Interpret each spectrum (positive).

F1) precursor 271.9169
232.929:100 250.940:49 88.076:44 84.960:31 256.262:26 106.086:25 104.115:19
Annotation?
Reads as inorganic or metal-containing ion. (p = 0.80). Elutes at 3.7 min.

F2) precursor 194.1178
194.117:100[C11H16NO2+ precursor] 135.044:50[C8H7O2+] 58.066:18[C3H8N+] 107.049:2[C7H7O+] 111.968:2 129.979:1 176.072:1 141.969:1 95.049:1 118.842:1
Which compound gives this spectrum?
[M]+ of C11H16NO2; best candidate, uncertain: (4-carboxyphenyl)methyl-trimethylazanium, C[N+](C)(C)Cc1ccc(C(=O)O)cc1. (p = 0.58). Elutes at 3.8 min.
Chance of each structure for C11H16NO2 [M]+: (4-carboxyphenyl)methyl-trimethylazanium, C[N+](C)(C)Cc1ccc(C(=O)O)cc1 (58%); (3-carboxyphenyl)methyl-trimethylazanium, C[N+](C)(C)Cc1cccc(C(=O)O)c1 (6%); not listed (36%)

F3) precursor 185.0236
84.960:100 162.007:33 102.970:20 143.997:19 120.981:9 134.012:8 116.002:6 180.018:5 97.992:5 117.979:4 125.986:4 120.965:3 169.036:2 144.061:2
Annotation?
Reads as calcium adduct ion (CaC5H9N2O3+). (p = 0.93). Elutes at 3.8 min.

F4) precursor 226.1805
226.180:100[C13H24NO2+ precursor] 180.175:74[C12H22N+] 162.007:62 84.960:31 163.148:30[C12H19+] 83.086:24[C6H11+] 95.086:23[C7H11+] 107.085:21[C8H11+] 143.997:19 81.070:17[C6H9+] 121.101:13[C9H13+] 180.018:13 198.185:11[C12H24NO+] 67.055:10[C5H7+]
Annotation?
Best ion formula, uncertain: C13H24NO2+. (p = 0.80). Elutes at 3.8 min.

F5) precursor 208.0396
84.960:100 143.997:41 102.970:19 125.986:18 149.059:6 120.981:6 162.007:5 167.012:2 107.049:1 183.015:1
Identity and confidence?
Reads as calcium adduct ion (CaC7H10N3O2+). (p = 0.80). Elutes at 3.8 min.

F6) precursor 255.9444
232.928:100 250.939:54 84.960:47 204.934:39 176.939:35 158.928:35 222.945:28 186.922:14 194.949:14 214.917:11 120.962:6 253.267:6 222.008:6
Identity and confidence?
Reads as inorganic or metal-containing ion. (p = 0.80). Elutes at 4.0 min.

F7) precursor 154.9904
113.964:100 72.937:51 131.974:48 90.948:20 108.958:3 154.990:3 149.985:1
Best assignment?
Reads as inorganic or metal-containing ion. (p = 0.80). Elutes at 4.0 min.

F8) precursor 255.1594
195.138:100[C12H19O2+] 232.928:22 151.148:18[C11H19+] 57.071:15[C4H9+] 109.101:15[C8H13+] 204.933:14 139.075:14[C8H11O2+] 149.132:11[C11H17+] 84.960:11 250.938:10 255.158:7[C14H23O4+ precursor] 191.143:7[C13H19O+] 176.938:7 155.988:6
Identity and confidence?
C14H23O4+; most likely C14H22O4 as [M+H]+. No structure assigned. (p = 0.89). Elutes at 4.1 min.

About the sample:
Mass spectrometer: Q Exactive
Study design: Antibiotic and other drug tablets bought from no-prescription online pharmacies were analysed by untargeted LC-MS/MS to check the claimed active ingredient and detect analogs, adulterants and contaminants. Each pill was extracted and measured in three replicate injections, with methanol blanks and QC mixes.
This injection: drug class: phosphodiesterase 5 inhibitor; material: drug tablet or capsule; method: C18 reverse phase, positive ESI, Q Exactive; extract: methanol-water (1:1)
Study: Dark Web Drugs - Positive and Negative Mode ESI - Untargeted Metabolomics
